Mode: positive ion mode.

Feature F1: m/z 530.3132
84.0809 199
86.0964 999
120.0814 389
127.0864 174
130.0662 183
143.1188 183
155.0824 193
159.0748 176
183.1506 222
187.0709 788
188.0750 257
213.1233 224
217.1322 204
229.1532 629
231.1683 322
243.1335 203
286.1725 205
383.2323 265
Low-mass fragments fit 143.1188 C7H15N2O+, 120.0814 C8H10N+, 86.0964 C5H12N+, 84.0809 C5H10N+. Formula: undetermined. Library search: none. Elutes at 2.7 min.

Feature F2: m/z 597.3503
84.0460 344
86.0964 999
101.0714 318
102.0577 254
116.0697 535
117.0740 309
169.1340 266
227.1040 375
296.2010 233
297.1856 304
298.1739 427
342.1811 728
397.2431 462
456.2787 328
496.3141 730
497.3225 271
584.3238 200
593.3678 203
Low-mass fragments fit 169.1340 C9H17N2O+, 116.0697 C5H10NO2+, 101.0714 C4H9N2O+, 86.0964 C5H12N+. Formula: undetermined. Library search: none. Elutes at 3.3 min.

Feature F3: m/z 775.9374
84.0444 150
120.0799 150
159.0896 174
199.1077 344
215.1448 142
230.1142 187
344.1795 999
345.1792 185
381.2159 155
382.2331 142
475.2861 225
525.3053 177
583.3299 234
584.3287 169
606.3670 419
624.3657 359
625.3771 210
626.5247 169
Low-mass fragments fit 120.0799 C8H10N+, 84.0444 C4H6NO+. Formula: undetermined. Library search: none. Elutes at 3.4 min.

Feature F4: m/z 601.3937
80.9489 182
91.0555 108
110.0710 457 C5H8N3+
131.0807 106 C5H11N2O2+
156.0775 999 C6H10N3O2+
192.0875 134 C7H14NO5+
210.0910 144 C14H12NO+
211.9671 119
348.0536 121
432.2315 129
484.8690 136
517.9725 108
565.3863 396
574.3018 101
581.3199 124
583.3906 376
584.3954 207 C33H52N4O5+•
601.3998 555 C33H53N4O6+ precursor
Best ion formula, uncertain: C33H53N4O6+. Confidence 0.55. Elutes at 3.9 min.

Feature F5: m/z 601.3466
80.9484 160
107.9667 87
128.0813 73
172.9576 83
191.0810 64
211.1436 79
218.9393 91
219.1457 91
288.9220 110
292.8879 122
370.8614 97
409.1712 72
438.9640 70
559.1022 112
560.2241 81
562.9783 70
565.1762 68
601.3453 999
Best ion formula, uncertain: C31H50N2NaO8+. Another ion of the same compound would help confirm this. Elutes at 4.7 min.

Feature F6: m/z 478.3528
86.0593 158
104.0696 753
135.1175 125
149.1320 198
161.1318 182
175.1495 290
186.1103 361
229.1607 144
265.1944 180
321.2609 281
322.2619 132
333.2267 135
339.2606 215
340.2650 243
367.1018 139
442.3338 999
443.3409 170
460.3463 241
Composition C28H48NO5+; not identified further. Elutes at 5.2 min.

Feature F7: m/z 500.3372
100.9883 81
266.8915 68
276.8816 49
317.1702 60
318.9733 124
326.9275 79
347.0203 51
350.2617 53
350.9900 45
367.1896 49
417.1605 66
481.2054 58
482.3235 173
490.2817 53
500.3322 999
Composition C28H47NNaO5+; not identified further. Another ion of the same compound would help confirm this. Elutes at 5.2 min.

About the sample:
Source: Bacteroides dorei
Mass spectrometer: maXis
Time: 72 h anaerobic incubation
Medium: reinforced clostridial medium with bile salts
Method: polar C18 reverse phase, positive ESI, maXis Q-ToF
Strain: Bacteroides dorei 5_1_36/D4
Extract: methanol
Material: bacterial culture
Title: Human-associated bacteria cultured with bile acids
